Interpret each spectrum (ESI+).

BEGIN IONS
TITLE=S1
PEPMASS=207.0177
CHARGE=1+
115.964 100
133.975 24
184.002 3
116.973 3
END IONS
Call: Likely inorganic or metal-containing ion. Confidence 0.80. RT = 6.3 min

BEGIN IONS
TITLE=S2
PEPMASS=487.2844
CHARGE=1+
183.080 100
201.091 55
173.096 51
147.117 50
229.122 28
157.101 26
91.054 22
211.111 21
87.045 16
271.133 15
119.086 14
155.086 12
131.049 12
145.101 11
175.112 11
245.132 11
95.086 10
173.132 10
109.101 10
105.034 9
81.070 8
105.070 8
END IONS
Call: Low-mass fragments fit 157.101 C12H13+, 155.086 C12H11+, 147.117 C11H15+, 145.101 C11H13+, 119.086 C9H11+, 109.101 C8H13+, 105.070 C8H9+, 95.086 C7H11+, 91.054 C7H7+, 87.045 C4H7O2+, 81.070 C6H9+. Commonly read as 91.054 (benzyl or tropylium), though other structures fit. RT = 6.4 min

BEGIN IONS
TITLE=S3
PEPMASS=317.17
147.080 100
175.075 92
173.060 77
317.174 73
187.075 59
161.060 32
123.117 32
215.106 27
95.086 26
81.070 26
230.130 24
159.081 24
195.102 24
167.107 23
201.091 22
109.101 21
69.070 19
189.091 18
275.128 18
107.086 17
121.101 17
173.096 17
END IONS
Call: Likely calcium adduct ion: CaC14H31NO2S+. Confidence 0.59. RT = 6.4 min

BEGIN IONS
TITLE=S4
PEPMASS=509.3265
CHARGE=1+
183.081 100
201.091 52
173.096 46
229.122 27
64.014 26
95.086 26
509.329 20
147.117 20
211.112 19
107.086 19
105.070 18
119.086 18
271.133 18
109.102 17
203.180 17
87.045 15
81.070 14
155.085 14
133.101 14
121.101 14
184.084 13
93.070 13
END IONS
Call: Low-mass fragments fit 155.085 C12H11+, 147.117 C11H15+, 133.101 C10H13+, 119.086 C9H11+, 109.102 C8H13+, 107.086 C8H11+, 105.070 C8H9+, 95.086 C7H11+, 93.070 C7H9+, 87.045 C4H7O2+, 81.070 C6H9+. RT = 6.6 min

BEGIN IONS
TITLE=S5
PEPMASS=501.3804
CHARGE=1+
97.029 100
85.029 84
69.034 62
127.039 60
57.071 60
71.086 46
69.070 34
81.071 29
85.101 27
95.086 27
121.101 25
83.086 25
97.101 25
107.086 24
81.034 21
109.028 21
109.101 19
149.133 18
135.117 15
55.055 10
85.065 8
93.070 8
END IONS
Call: Low-mass fragments fit 149.133 C11H17+, 135.117 C10H15+, 127.039 C6H7O3+, 109.101 C8H13+, 109.028 C6H5O2+, 107.086 C8H11+, 97.101 C7H13+, 97.029 C5H5O2+, 95.086 C7H11+, 93.070 C7H9+, 85.101 C6H13+, 85.065 C5H9O+, 85.029 C4H5O2+, 83.086 C6H11+, 81.071 C6H9+, 81.034 C5H5O+, 71.086 C5H11+, 69.070 C5H9+, 69.034 C4H5O+, 57.071 C4H9+, 55.055 C4H7+. RT = 6.9 min

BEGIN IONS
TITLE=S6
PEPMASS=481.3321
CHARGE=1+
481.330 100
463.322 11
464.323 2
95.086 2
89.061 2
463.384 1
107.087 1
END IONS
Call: Low-mass fragments fit 95.086 C7H11+. RT = 6.8 min

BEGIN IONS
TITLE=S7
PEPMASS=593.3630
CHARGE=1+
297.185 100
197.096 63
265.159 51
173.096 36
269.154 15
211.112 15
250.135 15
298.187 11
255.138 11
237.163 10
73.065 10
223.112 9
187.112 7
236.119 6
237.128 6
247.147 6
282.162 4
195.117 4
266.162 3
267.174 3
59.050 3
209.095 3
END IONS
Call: The ion at 297.185 would be the monomer if this is a proton-bound dimer. Low-mass fragments fit 73.065 C4H9O+. RT = 6.4 min

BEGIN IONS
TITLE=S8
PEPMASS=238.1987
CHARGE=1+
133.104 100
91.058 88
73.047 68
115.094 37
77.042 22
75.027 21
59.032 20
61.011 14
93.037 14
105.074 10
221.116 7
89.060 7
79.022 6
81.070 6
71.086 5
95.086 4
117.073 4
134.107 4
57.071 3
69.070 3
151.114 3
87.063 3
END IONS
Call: Not annotated. RT = 6.6 min

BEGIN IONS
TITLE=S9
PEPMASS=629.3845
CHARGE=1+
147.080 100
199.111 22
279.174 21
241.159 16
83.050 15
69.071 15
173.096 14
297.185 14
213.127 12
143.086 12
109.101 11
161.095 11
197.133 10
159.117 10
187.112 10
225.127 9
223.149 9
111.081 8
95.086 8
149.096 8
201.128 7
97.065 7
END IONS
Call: Low-mass fragments fit 159.117 C12H15+, 149.096 C10H13O+, 143.086 C11H11+, 111.081 C7H11O+, 109.101 C8H13+, 97.065 C6H9O+, 95.086 C7H11+, 83.050 C5H7O+, 69.071 C5H9+. RT = 6.1 min

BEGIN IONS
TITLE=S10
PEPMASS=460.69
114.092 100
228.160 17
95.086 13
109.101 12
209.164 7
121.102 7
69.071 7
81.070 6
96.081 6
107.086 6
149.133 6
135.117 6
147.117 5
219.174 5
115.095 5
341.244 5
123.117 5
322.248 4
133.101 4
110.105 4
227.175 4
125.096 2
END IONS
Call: Low-mass fragments fit 149.133 C11H17+, 147.117 C11H15+, 135.117 C10H15+, 114.092 C6H12NO+, 109.101 C8H13+, 107.086 C8H11+, 96.081 C6H10N+, 95.086 C7H11+, 81.070 C6H9+, 69.071 C5H9+. RT = 6.6 min

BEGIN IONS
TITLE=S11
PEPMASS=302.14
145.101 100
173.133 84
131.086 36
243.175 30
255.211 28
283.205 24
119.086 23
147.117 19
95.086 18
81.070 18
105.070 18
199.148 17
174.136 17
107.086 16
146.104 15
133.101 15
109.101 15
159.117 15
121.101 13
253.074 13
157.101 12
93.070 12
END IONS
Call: Low-mass fragments fit 173.133 C13H17+, 159.117 C12H15+, 157.101 C12H13+, 147.117 C11H15+, 145.101 C11H13+, 133.101 C10H13+, 131.086 C10H11+, 119.086 C9H11+, 109.101 C8H13+, 107.086 C8H11+, 105.070 C8H9+, 95.086 C7H11+, 93.070 C7H9+, 81.070 C6H9+. RT = 6.0 min

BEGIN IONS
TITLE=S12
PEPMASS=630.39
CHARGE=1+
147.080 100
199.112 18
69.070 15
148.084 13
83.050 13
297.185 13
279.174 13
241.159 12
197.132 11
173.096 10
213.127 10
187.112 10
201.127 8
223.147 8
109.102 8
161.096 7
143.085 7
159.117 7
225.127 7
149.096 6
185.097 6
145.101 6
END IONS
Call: Low-mass fragments fit 159.117 C12H15+, 149.096 C10H13O+, 145.101 C11H13+, 143.085 C11H11+, 109.102 C8H13+, 83.050 C5H7O+, 69.070 C5H9+. RT = 6.1 min

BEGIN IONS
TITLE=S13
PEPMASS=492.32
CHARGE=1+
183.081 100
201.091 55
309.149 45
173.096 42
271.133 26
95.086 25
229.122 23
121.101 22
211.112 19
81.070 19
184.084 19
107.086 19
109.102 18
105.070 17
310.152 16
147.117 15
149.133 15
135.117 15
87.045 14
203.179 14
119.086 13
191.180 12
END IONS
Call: Low-mass fragments fit 149.133 C11H17+, 147.117 C11H15+, 135.117 C10H15+, 119.086 C9H11+, 109.102 C8H13+, 107.086 C8H11+, 105.070 C8H9+, 95.086 C7H11+, 87.045 C4H7O2+, 81.070 C6H9+. RT = 6.2 min

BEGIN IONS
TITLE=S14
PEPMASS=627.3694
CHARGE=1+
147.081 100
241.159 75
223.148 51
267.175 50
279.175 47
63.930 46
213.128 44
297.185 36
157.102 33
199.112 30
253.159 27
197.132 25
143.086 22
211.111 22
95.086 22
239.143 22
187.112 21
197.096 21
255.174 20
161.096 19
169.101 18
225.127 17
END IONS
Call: Low-mass fragments fit 169.101 C13H13+, 157.102 C12H13+, 143.086 C11H11+, 95.086 C7H11+. RT = 6.2 min

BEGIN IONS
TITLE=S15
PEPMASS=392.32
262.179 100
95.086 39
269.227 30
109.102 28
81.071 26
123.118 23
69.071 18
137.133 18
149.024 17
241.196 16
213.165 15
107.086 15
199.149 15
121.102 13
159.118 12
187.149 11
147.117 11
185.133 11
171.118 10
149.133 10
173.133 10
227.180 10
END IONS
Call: Low-mass fragments fit 171.118 C13H15+, 159.118 C12H15+, 149.133 C11H17+, 147.117 C11H15+, 137.133 C10H17+, 123.118 C9H15+, 109.102 C8H13+, 107.086 C8H11+. RT = 6.8 min

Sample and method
Source: Euphorbiaceae
MS platform: Q-Exactive Plus
Study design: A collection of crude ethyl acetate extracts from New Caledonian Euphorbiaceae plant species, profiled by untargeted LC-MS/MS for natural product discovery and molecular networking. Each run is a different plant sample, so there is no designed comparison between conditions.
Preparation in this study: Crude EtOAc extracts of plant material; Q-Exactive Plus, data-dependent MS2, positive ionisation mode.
Material: plant crude extract
Method: Q-Exactive Plus, ddMS2, positive mode
Setting: New Caledonia
Extract: ethyl acetate
Study: New Caledonian Euphorbiaceae part1
Repository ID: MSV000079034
